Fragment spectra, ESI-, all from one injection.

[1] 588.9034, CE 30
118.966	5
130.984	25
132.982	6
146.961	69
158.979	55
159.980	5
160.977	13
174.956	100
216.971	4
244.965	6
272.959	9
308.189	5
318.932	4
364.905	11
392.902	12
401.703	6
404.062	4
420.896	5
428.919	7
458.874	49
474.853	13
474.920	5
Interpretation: Reads as inorganic or metal-containing ion. Estimated probability 0.80. It comes off at 40 s.

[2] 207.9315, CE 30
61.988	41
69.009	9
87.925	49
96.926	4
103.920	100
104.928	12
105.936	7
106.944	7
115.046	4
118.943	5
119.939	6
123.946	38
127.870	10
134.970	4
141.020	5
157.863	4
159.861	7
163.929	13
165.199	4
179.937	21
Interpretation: Reads as inorganic or metal-containing ion. Estimated probability 0.80. It comes off at 2 s.

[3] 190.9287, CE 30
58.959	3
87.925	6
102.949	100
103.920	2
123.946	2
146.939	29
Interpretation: Reads as inorganic or metal-containing ion. Estimated probability 0.80. It comes off at 2 s.

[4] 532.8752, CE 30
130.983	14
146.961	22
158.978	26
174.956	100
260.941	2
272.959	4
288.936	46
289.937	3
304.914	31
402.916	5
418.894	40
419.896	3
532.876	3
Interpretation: Reads as inorganic or metal-containing ion. Estimated probability 0.80. It comes off at 39 s.

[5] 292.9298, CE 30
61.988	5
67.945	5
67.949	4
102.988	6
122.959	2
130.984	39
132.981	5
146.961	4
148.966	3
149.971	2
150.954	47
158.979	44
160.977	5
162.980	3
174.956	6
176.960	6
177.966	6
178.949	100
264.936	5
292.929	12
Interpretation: Reads as inorganic or metal-containing ion. Estimated probability 0.80. It comes off at 39 s.

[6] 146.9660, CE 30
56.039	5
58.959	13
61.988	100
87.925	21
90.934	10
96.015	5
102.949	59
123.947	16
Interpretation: Reads as inorganic or metal-containing ion. Estimated probability 0.80. The spectrum may be mixed. It comes off at 4 s.

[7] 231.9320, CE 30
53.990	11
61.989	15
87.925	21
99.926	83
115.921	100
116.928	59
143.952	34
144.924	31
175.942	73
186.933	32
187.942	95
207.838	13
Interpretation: Reads as inorganic or metal-containing ion. Estimated probability 0.80. It comes off at 1 s.

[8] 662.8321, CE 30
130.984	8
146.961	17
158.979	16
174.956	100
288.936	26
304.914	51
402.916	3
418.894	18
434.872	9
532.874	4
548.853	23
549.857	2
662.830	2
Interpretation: Reads as inorganic or metal-containing ion. Estimated probability 0.80. It comes off at 39 s.

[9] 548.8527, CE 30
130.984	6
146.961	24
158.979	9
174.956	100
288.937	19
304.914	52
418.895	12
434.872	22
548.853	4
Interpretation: Reads as inorganic or metal-containing ion. Estimated probability 0.80. It comes off at 39 s.

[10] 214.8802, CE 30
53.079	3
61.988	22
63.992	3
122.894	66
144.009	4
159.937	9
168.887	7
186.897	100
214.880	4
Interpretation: Reads as inorganic or metal-containing ion. Estimated probability 0.80. It comes off at 36 s.

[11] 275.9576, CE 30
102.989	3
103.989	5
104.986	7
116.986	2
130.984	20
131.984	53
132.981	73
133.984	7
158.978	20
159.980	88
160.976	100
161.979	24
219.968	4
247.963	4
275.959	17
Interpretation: Reads as inorganic or metal-containing ion. Estimated probability 0.80. It comes off at 39 s.

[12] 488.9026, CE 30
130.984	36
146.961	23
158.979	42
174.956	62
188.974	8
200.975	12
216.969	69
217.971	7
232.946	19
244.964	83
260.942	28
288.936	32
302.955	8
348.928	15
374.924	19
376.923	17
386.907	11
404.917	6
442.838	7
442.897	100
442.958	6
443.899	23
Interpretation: Reads as inorganic or metal-containing ion. Estimated probability 0.80. It comes off at 39 s.

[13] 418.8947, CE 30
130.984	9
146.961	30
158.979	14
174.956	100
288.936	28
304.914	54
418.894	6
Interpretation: Reads as inorganic or metal-containing ion. Estimated probability 0.80. It comes off at 38 s.

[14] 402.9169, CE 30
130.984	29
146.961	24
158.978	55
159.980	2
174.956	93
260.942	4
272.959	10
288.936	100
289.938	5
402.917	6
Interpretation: Reads as inorganic or metal-containing ion. Estimated probability 0.80. It comes off at 39 s.

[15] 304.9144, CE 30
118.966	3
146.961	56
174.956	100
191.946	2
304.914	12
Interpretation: Reads as inorganic or metal-containing ion. Estimated probability 0.80. It comes off at 38 s.

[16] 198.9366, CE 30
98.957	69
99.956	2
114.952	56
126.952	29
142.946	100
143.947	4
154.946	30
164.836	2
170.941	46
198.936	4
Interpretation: Reads as inorganic or metal-containing ion. Estimated probability 0.80. It comes off at 1 s.

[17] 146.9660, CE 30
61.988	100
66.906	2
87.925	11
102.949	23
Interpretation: Reads as inorganic or metal-containing ion. A better scan would help confirm this. Estimated probability 0.78. It comes off at 35 s.

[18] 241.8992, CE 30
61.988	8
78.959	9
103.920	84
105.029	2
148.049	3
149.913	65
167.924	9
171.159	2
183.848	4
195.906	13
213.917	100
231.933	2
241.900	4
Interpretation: Reads as inorganic or metal-containing ion. Estimated probability 0.80. It comes off at 2 s.

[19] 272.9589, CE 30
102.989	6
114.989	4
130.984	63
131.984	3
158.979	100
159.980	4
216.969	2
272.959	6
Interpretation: Reads as inorganic or metal-containing ion. Estimated probability 0.80. It comes off at 40 s.

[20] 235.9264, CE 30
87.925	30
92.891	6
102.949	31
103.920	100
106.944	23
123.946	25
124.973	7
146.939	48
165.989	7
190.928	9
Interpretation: Reads as inorganic or metal-containing ion. Estimated probability 0.80. It comes off at 2 s.

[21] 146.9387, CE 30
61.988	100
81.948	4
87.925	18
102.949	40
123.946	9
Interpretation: Reads as inorganic or metal-containing ion. Estimated probability 0.80. The spectrum may be mixed. It comes off at 35 s.

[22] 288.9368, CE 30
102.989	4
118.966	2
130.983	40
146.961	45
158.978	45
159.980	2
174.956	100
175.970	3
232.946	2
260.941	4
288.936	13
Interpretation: Reads as inorganic or metal-containing ion. Estimated probability 0.80. It comes off at 38 s.

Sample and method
Mass spectrometer: Thermo Scientific Q Exactive Plus
MassIVE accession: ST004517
